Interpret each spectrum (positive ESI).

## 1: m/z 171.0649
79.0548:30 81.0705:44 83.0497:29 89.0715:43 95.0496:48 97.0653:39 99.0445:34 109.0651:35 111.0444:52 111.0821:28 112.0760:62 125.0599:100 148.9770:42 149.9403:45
Neutral losses: CH2O2 to 125.0599, C2H4O2 to 111.0444, C2H2O3 to 97.0653. Small ions: 125.0599 C7H9O2+, 111.0444 C6H7O2+, 109.0651 C7H9O+, 99.0445 C5H7O2+, 97.0653 C6H9O+, 95.0496 C6H7O+, 89.0715 C3H9N2O+, 83.0497 C5H7O+, 81.0705 C6H9+, 79.0548 C6H7+. Formula: undetermined. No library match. RT 0.6 min.

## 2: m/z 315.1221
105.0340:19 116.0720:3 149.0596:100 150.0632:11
Likely Diethylene glycol dibenzoate, O=C(OCCOCCOC(=O)c1ccccc1)c1ccccc1 or a close isomer (C18H18O5, [M+H]+). RT 0.2 min.
Annotated peaks: m/z 149.0596 C9H9O2+; m/z 105.0340 C7H5O+
Ranked candidates for C18H18O5 [M+H]+: Diethylene glycol dibenzoate, O=C(OCCOCCOC(=O)c1ccccc1)c1ccccc1, p=42%; not listed, p=58%

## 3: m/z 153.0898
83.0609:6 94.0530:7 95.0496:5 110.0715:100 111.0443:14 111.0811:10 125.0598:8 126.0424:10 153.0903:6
Likely formula C9H12O2 ([M+H]+, ion C9H13O2+). RT 0.1 min.

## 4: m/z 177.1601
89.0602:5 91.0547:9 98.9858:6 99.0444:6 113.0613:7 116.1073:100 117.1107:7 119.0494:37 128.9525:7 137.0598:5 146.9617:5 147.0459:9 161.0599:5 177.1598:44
Ion formula probably C8H21N2O2+. This scan alone may not settle the call. RT 0.5 min.
Annotated peaks: m/z 177.1598 precursor; m/z 116.1073 C6H14NO+ loss of C2H7NO; m/z 91.0547 C7H7+ loss of CH14N2O2

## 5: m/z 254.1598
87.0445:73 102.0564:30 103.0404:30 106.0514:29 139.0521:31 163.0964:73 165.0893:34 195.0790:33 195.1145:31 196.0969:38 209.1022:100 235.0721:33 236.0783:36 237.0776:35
Ion formula probably C10H24NO6+. RT 0.6 min.

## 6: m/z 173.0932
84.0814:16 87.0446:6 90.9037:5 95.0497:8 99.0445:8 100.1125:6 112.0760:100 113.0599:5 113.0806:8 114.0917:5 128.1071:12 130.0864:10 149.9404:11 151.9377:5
Likely formula C7H12N2O3 ([M+H]+, ion C7H13N2O3+). RT 0.5 min.
Annotated peaks: m/z 130.0864 C6H12NO2+ loss of HNCO; m/z 114.0917 C6H12NO+ loss of CHNO2; m/z 113.0599 C6H9O2+ loss of CH4N2O; m/z 112.0760 C6H10NO+ loss of CH3NO2; m/z 99.0445 C5H7O2+ loss of C2H6N2O; m/z 95.0497 C6H7O+ loss of CH6N2O2; m/z 87.0446 C4H7O2+ loss of C3H6N2O; m/z 84.0814 C5H10N+ loss of C2H3NO3

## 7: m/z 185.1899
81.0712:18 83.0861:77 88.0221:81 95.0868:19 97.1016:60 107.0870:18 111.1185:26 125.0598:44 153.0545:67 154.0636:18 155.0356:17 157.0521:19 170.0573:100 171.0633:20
Likely formula C12H24O ([M+H]+, ion C12H25O+). Much of the strong signal is not assigned to this ion. RT 0.3 min.

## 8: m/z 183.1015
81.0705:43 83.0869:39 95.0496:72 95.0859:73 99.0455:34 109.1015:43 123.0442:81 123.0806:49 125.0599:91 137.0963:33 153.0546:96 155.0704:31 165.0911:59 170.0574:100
Likely formula C10H14O3 ([M+H]+, ion C10H15O3+). RT 0.1 min.
Annotated peaks: m/z 165.0911 C10H13O2+ loss of H2O; m/z 155.0704 C8H11O3+ loss of C2H4; m/z 153.0546 C8H9O3+ loss of C2H6; m/z 137.0963 C9H13O+ loss of CH2O2; m/z 125.0599 C7H9O2+ loss of C3H6O; m/z 123.0442 C7H7O2+ loss of C3H8O; m/z 109.1015 C8H13+ loss of C2H2O3; m/z 95.0859 C7H11+ loss of C3H4O3; m/z 95.0496 C6H7O+ loss of C4H8O2; m/z 81.0705 C6H9+

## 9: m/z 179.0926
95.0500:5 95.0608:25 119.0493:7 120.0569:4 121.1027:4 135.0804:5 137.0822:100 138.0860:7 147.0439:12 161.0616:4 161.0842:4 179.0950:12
Ion formula probably C8H11N4O+. This scan alone may not settle the call. RT 0.1 min.
Annotated peaks: m/z 179.0950 precursor; m/z 147.0439 C7H5N3O+•; m/z 137.0822 C6H9N4+ loss of C2H2O; m/z 95.0608 C5H7N2+ loss of C3H4N2O; m/z 95.0500 C6H7O+ loss of C2H4N4

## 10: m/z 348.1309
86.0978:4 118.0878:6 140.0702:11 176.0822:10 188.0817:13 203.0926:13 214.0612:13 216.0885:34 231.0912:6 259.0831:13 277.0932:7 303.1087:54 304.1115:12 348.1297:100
Likely Kinetin Riboside, OCC1OC(n2cnc3c(NCc4ccco4)ncnc32)C(O)C1O or a close isomer (C15H17N5O5, [M+H]+). RT 0.6 min.
Annotated peaks: m/z 348.1297 precursor; m/z 303.1087 C14H15N4O4+ loss of CH3NO; m/z 277.0932 C12H13N4O4+ loss of C3H5NO; m/z 259.0831 C12H11N4O3+ loss of C3H7NO2; m/z 216.0885 C10H10N5O+; m/z 214.0612 C11H8N3O2+; m/z 188.0817 C10H10N3O+; m/z 176.0822 C9H10N3O+; m/z 140.0702 C7H10NO2+
Ranked candidates for C15H17N5O5 [M+H]+: Kinetin Riboside, OCC1OC(n2cnc3c(NCc4ccco4)ncnc32)C(O)C1O, p=48%; CC#Cc1nc(N)c2c(C(N)=O)cn(C3OC(CO)C(O)C3O)c2n1, p=6%; not listed, p=46%

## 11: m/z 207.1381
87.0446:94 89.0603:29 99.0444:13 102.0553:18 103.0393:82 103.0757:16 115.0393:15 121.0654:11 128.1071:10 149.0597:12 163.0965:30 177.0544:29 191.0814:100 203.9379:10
Ion formula probably C13H19O2+. The call may need more than this one scan. Much of the strong signal is not assigned to this ion. RT 0.5 min.

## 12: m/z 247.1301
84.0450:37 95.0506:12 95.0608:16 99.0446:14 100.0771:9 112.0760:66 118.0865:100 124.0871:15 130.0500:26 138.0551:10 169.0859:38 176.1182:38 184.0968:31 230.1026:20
Small ions: 130.0500 C5H8NO3+, 124.0871 C6H10N3+, 118.0865 C5H12NO2+, 112.0760 C6H10NO+, 99.0446 C5H7O2+, 95.0608 C5H7N2+, 84.0450 C4H6NO+. Formula: undetermined. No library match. RT 0.5 min.

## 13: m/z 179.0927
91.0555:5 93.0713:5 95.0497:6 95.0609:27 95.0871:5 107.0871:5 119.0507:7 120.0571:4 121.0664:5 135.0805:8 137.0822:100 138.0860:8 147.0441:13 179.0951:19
Ion formula probably C8H11N4O+. This scan alone may not settle the call. RT 0.5 min.
Annotated peaks: m/z 179.0951 precursor; m/z 137.0822 C6H9N4+ loss of C2H2O; m/z 95.0609 C5H7N2+ loss of C3H4N2O; m/z 95.0497 C6H7O+ loss of C2H4N4

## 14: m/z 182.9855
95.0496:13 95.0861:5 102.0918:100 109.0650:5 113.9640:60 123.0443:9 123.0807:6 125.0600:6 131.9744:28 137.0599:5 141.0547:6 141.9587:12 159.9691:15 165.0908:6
Reads as iron adduct ion (FeC5H7N2O2+). RT 0.6 min.

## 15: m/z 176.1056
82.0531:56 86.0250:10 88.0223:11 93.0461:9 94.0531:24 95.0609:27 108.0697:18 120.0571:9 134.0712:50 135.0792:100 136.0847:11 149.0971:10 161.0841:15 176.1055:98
Small ions: 134.0712 C7H8N3+. Formula: undetermined. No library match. RT 0.1 min.

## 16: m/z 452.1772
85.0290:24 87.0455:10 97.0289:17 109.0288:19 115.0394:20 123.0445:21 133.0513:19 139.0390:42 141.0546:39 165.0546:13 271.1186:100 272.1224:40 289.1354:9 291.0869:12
Tentatively COc1cc(OC2OC(COC3OCC(O)(CO)C3O)C(O)C(O)C2O)ccc1O or a related isomer (C18H26O12, [M+NH4]+). RT 0.6 min.
Annotated peaks: m/z 291.0869 C15H15O6+; m/z 271.1186 C13H19O6+; m/z 165.0546 C9H9O3+; m/z 141.0546 C7H9O3+; m/z 139.0390 C7H7O3+; m/z 123.0445 C7H7O2+; m/z 115.0394 C5H7O3+; m/z 109.0288 C6H5O2+; m/z 97.0289 C5H5O2+; m/z 85.0290 C4H5O2+

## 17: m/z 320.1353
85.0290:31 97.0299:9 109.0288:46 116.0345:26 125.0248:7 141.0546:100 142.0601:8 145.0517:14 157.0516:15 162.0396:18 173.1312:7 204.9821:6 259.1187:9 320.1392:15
Ranked ion formulas (unconfirmed): C14H18N5O4+ 0.65. If right, neutral C14H17N5O4, [M+H]+. If C14H18N5O4+: fragments: 259.1187 C13H15N4O2+, 157.0516 C8H5N4+, 145.0517 C7H5N4+, 141.0546 C7H9O3+, 116.0345 C4H6NO3+, 109.0288 C6H5O2+, 85.0290 C4H5O2+. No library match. RT 0.6 min.

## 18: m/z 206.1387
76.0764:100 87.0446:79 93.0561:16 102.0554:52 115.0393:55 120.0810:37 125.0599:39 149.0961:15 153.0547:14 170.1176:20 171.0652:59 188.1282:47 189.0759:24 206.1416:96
Neutral losses: H2O to 188.1282, 2 H2O to 170.1176. Small ions: 102.0554 C4H8NO2+, 87.0446 C4H7O2+, 76.0764 C3H10NO+. Formula: undetermined. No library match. RT 0.6 min.

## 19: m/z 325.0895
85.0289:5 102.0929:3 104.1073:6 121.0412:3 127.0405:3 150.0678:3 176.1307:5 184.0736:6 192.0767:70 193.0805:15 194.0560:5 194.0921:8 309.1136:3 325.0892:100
Ion formula probably C13H18NaO8+. This scan alone may not settle the call. RT 0.6 min.
Annotated peaks: m/z 325.0892 precursor; m/z 85.0289 C4H5O2+

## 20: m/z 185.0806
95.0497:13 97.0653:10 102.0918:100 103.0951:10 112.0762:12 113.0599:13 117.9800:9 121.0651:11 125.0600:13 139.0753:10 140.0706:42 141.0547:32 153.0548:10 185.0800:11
Likely formula C9H12O4 ([M+H]+, ion C9H13O4+). Much of the strong signal is not assigned to this ion. RT 0.6 min.

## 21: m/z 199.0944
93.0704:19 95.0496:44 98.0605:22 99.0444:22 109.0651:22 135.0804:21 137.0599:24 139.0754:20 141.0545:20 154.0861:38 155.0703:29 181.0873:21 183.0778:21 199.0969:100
Ion formula probably C10H15O4+. RT 0.5 min.
Annotated peaks: m/z 199.0969 precursor; m/z 155.0703 C8H11O3+ loss of C2H4O; m/z 141.0545 C7H9O3+ loss of C3H6O; m/z 139.0754 C8H11O2+ loss of C2H4O2; m/z 137.0599 C8H9O2+ loss of C2H6O2; m/z 109.0651 C7H9O+ loss of C3H6O3; m/z 99.0444 C5H7O2+; m/z 95.0496 C6H7O+; m/z 93.0704 C7H9+

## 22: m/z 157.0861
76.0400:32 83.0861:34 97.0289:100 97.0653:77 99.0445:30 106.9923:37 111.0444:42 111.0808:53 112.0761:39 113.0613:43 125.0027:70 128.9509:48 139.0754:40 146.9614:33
Likely formula C8H12O3 ([M+H]+, ion C8H13O3+). Much of the strong signal is not assigned to this ion. RT 0.6 min.

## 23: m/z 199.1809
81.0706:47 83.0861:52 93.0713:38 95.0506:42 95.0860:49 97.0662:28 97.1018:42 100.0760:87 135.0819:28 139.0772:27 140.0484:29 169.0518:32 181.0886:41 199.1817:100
Ion formula probably C11H23N2O+. The call may need more than this one scan. RT 0.1 min.

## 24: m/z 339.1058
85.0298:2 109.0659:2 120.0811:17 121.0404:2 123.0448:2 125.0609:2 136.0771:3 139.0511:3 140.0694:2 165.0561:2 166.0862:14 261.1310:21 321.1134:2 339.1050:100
Small ions: 123.0448 C7H7O2+, 120.0811 C8H10N+. Formula: undetermined. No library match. RT 0.6 min.

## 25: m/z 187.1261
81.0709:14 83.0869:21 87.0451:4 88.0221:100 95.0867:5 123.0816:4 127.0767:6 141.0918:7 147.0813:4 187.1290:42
Tentatively 3-cyclohexyl-1,1-dimethylthiourea, CN(C)C(=S)NC1CCCCC1 (C9H18N2S, [M+H]+). RT 0.1 min.
Annotated peaks: m/z 95.0867 C7H11+ loss of C2H8N2S; m/z 88.0221 C3H6NS+ loss of C6H13N; m/z 81.0709 C6H9+
Ranked candidates for C9H18N2S [M+H]+: 3-cyclohexyl-1,1-dimethylthiourea, CN(C)C(=S)NC1CCCCC1, p=65%; not listed, p=35%

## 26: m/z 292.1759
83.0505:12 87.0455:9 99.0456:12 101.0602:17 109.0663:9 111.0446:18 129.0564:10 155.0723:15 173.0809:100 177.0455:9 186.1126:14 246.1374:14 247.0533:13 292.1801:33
Small ions: 101.0602 C5H9O2+. Ranked ion formulas (unconfirmed): C13H26NO6+ 0.10. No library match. RT 0.6 min.

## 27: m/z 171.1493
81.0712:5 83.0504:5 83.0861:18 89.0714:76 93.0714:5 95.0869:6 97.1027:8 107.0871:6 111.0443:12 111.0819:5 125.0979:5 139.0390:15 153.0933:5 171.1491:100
Likely formula C9H18N2O ([M+H]+, ion C9H19N2O+). RT 0.0 min.
Annotated peaks: m/z 171.1491 precursor; m/z 89.0714 C3H9N2O+ loss of C6H10; m/z 83.0861 C6H11+ loss of C3H8N2O
Ranked candidates for C9H18N2O [M+H]+: 3-Cyclohexyl-1,1-dimethylurea, CN(C)C(=O)NC1CCCCC1, p=25%; 1-Cyclohexyl-3-ethylurea, CCNC(=O)NC1CCCCC1, p=5%; not listed, p=70%

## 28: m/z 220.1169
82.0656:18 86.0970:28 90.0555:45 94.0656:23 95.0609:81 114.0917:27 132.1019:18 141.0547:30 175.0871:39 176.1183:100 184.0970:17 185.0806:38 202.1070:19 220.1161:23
Ion formula probably C9H18NO5+. RT 0.6 min.
Annotated peaks: m/z 220.1161 precursor; m/z 202.1070 C9H16NO4+ loss of H2O; m/z 185.0806 C9H13O4+ loss of H2O + NH3; m/z 184.0970 C9H14NO3+ loss of 2 H2O; m/z 141.0547 C7H9O3+ loss of C2H9NO2; m/z 132.1019 C6H14NO2+ loss of C3H4O3; m/z 114.0917 C6H12NO+; m/z 94.0656 C6H8N+; m/z 90.0555 C3H8NO2+; m/z 86.0970 C5H12N+; m/z 82.0656 C5H8N+

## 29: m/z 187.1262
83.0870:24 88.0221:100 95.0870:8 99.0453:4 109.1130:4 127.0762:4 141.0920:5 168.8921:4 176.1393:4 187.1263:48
Tentatively 3-cyclohexyl-1,1-dimethylthiourea, CN(C)C(=S)NC1CCCCC1 (C9H18N2S, [M+H]+). RT 0.5 min.
Annotated peaks: m/z 187.1263 precursor; m/z 88.0221 C3H6NS+ loss of C6H13N
Ranked candidates for C9H18N2S [M+H]+: 3-cyclohexyl-1,1-dimethylthiourea, CN(C)C(=S)NC1CCCCC1, p=65%; not listed, p=35%

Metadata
Source given for the study: environmental samples
Acquired on: Q Exactive
Study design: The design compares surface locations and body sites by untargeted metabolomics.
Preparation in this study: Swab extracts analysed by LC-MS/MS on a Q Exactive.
Run details: area: top; material: car surface swab
Study: MS Human habitat Group 3
Tags: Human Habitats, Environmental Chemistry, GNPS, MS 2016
